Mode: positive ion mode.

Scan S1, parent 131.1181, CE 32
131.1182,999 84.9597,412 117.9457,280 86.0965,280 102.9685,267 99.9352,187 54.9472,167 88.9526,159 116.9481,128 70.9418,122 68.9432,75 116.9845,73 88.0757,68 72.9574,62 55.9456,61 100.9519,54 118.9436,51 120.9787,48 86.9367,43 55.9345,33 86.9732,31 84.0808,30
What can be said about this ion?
Likely inorganic or metal-containing ion. Estimated probability 0.80. The spectrum may be mixed. Observed at 315 s.

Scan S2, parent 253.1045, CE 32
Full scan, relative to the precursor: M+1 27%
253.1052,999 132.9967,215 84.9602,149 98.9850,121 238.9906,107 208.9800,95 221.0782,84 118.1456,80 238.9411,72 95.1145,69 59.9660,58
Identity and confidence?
Likely inorganic or metal-containing ion. This scan alone may not settle the call. Estimated probability 0.78. Observed at 315 s.

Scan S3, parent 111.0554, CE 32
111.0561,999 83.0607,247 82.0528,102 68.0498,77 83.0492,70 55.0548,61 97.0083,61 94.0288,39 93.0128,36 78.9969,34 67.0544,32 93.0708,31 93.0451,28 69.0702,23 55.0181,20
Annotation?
Likely formula C5H6N2O ([M+H]+, ion C5H7N2O+). Estimated probability 0.80. The spectrum may be mixed. Observed at 315 s.
Fragment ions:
- 55.0181 = C3H3O+ loss of C2H4N2
- 55.0548 = C4H7+ loss of CN2O
- 68.0498 = C4H6N+ loss of HNCO
- 83.0607 = C4H7N2+ loss of CO
- 93.0451 = C5H5N2+ loss of H2O
- 94.0288 = C5H4NO+ loss of NH3
- 111.0561 = precursor
Possible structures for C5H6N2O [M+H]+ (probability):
- Imidazole-4-acetaldehyde, O=CCc1c[nH]cn1, p=25%
- other, p=75%

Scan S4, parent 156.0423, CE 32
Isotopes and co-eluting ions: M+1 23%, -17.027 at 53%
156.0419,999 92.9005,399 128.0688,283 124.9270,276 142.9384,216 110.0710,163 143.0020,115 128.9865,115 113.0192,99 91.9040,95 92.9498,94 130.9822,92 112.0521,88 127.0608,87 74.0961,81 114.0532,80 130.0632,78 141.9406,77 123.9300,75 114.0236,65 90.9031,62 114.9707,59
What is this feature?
Losses from the precursor: CO2 to 112.0521. Observed at 315 s.

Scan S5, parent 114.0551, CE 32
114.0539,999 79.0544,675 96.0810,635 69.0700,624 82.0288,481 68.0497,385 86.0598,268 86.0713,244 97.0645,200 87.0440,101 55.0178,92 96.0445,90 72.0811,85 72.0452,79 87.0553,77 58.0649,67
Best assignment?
Likely formula C5H7NO2 ([M+H]+, ion C5H8NO2+). The spectrum may be mixed. Observed at 315 s.

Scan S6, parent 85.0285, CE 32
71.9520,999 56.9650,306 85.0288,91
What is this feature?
Best ion formula, uncertain: C4H5O2+. Another ion of the same compound would help confirm this. The spectrum may be mixed. Observed at 315 s.

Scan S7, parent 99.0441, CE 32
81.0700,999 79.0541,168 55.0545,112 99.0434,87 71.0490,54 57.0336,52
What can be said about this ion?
Best ion formula, uncertain: C5H7O2+. This scan alone may not settle the call. The spectrum may be mixed. Observed at 316 s.

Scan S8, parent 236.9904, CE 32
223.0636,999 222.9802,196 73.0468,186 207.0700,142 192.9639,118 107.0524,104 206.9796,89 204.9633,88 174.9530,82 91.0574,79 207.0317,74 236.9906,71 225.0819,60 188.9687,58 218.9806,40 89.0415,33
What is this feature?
Likely siloxane background ion. Estimated probability 0.95. The spectrum may be mixed. Observed at 316 s.

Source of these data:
Species: Homo sapiens
Acquired on: Thermo Q Exactive HF-X Orbitrap
Material: NIST SRM 1950 blood plasma
Run type: standard
Run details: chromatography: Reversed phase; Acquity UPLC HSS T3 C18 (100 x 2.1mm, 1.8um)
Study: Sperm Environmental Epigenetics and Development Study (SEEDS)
